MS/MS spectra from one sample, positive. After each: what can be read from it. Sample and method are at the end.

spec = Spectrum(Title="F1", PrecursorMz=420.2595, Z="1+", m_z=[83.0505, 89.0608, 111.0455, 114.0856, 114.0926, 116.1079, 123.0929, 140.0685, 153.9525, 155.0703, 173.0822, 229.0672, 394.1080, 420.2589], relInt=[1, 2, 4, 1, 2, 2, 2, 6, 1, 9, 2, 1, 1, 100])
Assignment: Low-mass fragments fit 123.0929 C7H11N2+, 89.0608 C4H9O2+. Possible markers: 89.0608 (polyethylene glycol unit). No confident formula. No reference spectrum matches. Observed at 2.2 min.

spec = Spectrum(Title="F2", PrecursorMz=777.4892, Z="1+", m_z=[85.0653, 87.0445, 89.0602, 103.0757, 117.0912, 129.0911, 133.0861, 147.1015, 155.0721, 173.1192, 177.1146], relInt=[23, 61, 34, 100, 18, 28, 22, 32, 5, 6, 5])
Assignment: Tentative composition C36H73O17+. This ion alone may not settle the call. Estimated probability 0.62. Observed at 3.8 min.
Peaks: 177.1146 C8H17O4+; 173.1192 C9H17O3+; 147.1015 C7H15O3+; 129.0911 C7H13O2+; 117.0912 C6H13O2+; 103.0757 C5H11O2+; 89.0602 C4H9O2+; 87.0445 C4H7O2+; 85.0653 C5H9O+

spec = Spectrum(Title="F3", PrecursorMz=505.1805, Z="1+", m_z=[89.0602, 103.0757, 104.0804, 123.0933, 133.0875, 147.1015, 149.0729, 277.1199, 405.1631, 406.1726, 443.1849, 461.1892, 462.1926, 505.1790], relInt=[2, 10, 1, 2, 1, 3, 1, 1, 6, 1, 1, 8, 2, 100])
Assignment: Neutral losses: CO2 to 461.1892. Low-mass fragments fit 123.0933 C7H11N2+, 89.0602 C4H9O2+. Possible markers: 89.0602 (polyethylene glycol unit). Candidate ion formulas, none certain: C24H29N2O10+ (89% of fragment height). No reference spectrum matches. Observed at 3.6 min.

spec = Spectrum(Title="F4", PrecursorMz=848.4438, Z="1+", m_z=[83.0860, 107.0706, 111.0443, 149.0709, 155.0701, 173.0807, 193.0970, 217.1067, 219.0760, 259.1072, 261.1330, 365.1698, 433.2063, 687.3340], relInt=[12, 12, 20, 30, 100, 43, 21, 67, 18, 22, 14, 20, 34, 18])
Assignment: Low-mass fragments fit 83.0860 C6H11+. No confident formula. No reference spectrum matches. Observed at 4.8 min.

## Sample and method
Organism: Homo sapiens
MS platform: Q Exactive
Preparation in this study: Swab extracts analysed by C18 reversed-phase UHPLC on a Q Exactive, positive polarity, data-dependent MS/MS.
Study design: Swabs from human lips, tongue and teeth were profiled by LC-MS/MS to build a 3D spatial map of mouth metabolites.
Material: mouth swab
Method: C18 RP-UHPLC, Q Exactive, positive mode
Data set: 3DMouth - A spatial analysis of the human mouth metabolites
